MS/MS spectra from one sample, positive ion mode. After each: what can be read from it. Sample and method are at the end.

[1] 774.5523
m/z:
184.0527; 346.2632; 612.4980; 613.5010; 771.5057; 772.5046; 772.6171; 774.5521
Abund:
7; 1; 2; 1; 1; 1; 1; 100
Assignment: Probably HexCer 37:4;O3, C43H77NO9, as [M+Na]+. A better scan would help confirm this. Estimated probability 0.77. RT 9.4 min.
Annotated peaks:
m/z 774.5521 precursor
m/z 184.0527 C12H8O2+•

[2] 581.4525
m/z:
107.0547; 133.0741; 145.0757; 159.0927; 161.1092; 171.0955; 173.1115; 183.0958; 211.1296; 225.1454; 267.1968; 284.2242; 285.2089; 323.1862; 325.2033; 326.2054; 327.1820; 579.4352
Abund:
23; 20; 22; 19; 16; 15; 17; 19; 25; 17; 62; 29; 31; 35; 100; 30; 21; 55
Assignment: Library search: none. No confident formula. Small ions: 145.0757 C9H9N2+. RT 9.8 min.

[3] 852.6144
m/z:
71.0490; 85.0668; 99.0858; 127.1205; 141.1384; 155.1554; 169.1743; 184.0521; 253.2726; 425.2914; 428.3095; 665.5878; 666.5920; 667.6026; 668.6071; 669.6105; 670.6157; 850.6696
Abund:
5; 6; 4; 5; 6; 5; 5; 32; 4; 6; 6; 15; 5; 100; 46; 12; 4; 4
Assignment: Ion formula probably C48H87NO9P+. Estimated probability 0.52. RT 8.8 min.
Annotated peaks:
m/z 667.6026 C45H79O3+ (C3H8NO6P lost)
m/z 665.5878 C45H77O3+ (C3H10NO6P lost)
m/z 71.0490 C4H7O+

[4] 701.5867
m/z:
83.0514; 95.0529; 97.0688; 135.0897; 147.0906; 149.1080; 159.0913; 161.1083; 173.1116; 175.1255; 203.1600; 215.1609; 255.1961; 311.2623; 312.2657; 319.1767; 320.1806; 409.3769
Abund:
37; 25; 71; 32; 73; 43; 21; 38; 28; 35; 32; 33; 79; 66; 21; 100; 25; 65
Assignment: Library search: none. No confident formula. RT 10.7 min.

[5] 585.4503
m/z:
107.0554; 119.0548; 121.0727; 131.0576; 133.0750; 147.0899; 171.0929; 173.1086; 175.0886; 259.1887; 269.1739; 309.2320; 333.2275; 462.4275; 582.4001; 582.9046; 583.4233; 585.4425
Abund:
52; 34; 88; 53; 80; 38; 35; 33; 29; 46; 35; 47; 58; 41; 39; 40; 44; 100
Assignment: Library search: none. No confident formula. RT 8.9 min.

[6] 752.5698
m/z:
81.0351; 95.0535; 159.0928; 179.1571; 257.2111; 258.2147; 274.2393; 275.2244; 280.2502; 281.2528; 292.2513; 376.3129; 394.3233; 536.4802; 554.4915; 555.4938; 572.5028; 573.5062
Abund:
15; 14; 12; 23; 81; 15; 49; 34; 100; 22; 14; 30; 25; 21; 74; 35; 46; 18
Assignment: Ion formula probably C43H78NO9+. This ion alone may not settle the call. Estimated probability 0.78. RT 9.3 min.
Annotated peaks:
m/z 572.5028 C37H66NO3+ (C6H12O6 lost)
m/z 554.4915 C37H64NO2+ (C6H14O7 lost)
m/z 394.3233 C28H42O+•
m/z 376.3129 C28H40+•
m/z 275.2244 C18H29NO+•
m/z 257.2111 C15H29O3+

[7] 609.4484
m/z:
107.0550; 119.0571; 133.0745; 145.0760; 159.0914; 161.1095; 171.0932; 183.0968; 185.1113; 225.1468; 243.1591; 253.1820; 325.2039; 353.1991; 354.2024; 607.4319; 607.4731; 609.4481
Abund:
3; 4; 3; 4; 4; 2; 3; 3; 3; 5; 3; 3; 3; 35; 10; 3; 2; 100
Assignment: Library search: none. No confident formula. Small ions: 145.0760 C9H9N2+. RT 10.4 min.

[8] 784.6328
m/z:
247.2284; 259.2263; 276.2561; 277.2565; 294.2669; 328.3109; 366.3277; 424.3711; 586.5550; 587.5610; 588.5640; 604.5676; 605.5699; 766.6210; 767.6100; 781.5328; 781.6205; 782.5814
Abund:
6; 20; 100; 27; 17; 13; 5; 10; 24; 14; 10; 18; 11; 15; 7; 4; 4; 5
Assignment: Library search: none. No confident formula. Neutral losses: H2O to 766.6210, C6H12O6 to 604.5676. RT 10.5 min.

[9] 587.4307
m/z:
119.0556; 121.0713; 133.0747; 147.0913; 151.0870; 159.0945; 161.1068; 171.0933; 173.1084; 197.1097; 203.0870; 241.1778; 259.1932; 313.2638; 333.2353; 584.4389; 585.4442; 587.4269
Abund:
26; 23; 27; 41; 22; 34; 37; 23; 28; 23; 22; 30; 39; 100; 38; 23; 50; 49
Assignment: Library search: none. No confident formula. Small ions: 161.1068 C10H13N2+, 151.0870 C8H11N2O+. RT 9.7 min.

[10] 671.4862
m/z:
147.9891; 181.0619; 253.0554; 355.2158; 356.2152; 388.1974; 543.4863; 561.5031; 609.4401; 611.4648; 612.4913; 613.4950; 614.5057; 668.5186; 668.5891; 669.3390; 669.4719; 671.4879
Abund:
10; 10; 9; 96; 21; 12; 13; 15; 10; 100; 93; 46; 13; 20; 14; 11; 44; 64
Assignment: Tentatively Uvaricin, CCCCCCCCCCC(OC(C)=O)C1CCC(C2CCC(C(O)CCCCCCCCCCCCC3=CC(C)OC3=O)O2)O1 or a related isomer (C39H68O7, [M+Na]+). RT 10.0 min.

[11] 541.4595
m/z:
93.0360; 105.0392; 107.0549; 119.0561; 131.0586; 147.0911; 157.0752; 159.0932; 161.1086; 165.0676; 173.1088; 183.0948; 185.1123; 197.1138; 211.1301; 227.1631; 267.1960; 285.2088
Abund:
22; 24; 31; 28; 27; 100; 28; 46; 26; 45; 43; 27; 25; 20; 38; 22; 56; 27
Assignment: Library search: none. No confident formula. RT 10.2 min.

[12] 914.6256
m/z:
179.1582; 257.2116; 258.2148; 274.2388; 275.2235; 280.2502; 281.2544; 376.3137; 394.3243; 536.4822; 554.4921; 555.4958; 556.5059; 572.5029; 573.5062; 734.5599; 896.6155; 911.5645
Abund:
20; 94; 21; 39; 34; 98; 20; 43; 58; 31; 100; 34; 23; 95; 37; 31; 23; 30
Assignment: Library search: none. No confident formula. Neutral losses: H2O to 896.6155, C6H12O6 to 734.5599. RT 8.7 min.

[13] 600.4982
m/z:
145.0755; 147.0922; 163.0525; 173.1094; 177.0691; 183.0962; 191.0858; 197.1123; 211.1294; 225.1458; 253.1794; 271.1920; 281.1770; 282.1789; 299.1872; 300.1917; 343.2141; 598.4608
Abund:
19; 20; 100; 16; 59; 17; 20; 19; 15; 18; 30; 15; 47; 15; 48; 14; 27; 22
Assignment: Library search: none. No confident formula. Small ions: 145.0755 C9H9N2+. RT 10.5 min.

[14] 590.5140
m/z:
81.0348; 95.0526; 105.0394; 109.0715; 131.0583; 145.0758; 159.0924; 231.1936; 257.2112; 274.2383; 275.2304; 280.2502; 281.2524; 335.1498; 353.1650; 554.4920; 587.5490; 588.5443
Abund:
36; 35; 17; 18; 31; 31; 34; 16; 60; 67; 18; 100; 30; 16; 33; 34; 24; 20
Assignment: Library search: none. No confident formula. Neutral losses: 2 H2O to 554.4920. Small ions: 145.0758 C9H9N2+. RT 10.1 min.

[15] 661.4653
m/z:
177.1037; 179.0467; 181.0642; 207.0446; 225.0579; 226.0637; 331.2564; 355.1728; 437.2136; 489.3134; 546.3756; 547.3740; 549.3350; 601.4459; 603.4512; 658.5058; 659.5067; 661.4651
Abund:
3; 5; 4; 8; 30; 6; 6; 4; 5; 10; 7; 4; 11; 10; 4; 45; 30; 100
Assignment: Ion formula probably C37H66NaO8+. RT 10.3 min.

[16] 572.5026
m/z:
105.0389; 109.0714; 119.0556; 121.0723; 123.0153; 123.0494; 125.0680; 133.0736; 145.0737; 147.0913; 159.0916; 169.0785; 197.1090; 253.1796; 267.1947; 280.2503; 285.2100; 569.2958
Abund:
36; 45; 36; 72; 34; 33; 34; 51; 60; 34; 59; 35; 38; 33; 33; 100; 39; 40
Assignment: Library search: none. No confident formula. RT 10.1 min.

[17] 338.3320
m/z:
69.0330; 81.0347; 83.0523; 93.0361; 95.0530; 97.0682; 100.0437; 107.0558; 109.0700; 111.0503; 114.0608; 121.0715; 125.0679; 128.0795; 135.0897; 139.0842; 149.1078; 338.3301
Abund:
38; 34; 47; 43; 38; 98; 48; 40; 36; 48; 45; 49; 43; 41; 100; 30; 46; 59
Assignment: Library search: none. No confident formula. RT 8.8 min.

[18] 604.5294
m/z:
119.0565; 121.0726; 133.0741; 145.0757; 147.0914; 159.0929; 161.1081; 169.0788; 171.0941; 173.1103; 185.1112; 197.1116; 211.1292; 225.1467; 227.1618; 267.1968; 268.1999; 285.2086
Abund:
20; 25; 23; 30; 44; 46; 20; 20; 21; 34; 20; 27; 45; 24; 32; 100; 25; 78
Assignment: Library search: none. No confident formula. Small ions: 145.0757 C9H9N2+. RT 10.1 min.

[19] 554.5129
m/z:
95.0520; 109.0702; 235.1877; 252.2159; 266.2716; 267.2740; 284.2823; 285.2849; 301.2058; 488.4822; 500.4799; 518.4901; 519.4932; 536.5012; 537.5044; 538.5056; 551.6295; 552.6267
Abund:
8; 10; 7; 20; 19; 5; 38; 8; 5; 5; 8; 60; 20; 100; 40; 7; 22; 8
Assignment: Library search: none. No confident formula. Neutral losses: H2O to 536.5012, 2 H2O to 518.4901. RT 10.2 min.

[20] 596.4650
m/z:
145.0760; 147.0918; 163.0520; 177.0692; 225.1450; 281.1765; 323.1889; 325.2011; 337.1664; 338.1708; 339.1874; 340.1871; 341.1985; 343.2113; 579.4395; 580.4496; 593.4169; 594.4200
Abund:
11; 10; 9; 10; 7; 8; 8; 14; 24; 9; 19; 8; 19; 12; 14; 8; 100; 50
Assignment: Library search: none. No confident formula. Small ions: 145.0760 C9H9N2+. RT 9.7 min.

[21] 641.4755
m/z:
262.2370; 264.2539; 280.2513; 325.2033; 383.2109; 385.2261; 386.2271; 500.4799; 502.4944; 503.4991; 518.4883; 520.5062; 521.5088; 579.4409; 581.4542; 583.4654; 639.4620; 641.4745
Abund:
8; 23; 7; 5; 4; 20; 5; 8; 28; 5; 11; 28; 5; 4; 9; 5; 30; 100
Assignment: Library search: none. No confident formula. Neutral losses: C2H4O2 to 581.4542. RT 10.1 min.

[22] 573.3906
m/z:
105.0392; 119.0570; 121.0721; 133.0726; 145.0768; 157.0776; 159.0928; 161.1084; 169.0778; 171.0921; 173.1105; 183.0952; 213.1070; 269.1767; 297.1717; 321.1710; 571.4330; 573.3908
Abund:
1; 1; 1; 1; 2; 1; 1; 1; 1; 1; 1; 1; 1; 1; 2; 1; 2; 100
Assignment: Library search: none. No confident formula. Small ions: 171.0921 C11H11N2+. RT 9.7 min.

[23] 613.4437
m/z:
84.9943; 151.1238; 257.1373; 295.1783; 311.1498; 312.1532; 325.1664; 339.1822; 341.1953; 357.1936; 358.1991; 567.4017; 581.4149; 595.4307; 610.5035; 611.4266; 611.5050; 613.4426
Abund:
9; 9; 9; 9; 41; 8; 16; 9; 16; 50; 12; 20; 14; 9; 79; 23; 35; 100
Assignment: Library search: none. No confident formula. Neutral losses: H2O to 595.4307, CH4O to 581.4149, C2H6O to 567.4017. RT 8.9 min.

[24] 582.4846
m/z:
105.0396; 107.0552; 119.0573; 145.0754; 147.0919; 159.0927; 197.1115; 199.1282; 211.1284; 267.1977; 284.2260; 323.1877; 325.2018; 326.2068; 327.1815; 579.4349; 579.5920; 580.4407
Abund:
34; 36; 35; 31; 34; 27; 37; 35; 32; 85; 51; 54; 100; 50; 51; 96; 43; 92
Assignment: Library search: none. No confident formula. Small ions: 145.0754 C9H9N2+. RT 9.8 min.

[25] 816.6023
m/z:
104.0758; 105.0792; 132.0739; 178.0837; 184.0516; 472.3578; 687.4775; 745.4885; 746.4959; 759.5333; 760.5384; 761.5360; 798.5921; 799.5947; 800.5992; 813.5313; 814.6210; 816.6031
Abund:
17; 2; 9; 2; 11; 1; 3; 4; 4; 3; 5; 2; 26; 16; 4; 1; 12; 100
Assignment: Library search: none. No confident formula. Neutral losses: H2O to 798.5921, C4H8 to 760.5384. RT 9.1 min.

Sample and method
Organism: Sarcophyton glaucum
MS platform: maXis
Material: soft coral crude extract
Extract: dichloromethane-methanol (1:1)
Strain: S. glaucum clade D
Latitude and longitude as deposited: 7.31 N, 134.23 E
Setting: Siaies Tunnel
Method: C18 reverse phase, ESI positive, maXis
Data set: Sarcophyton coral samples from Palau
Tags: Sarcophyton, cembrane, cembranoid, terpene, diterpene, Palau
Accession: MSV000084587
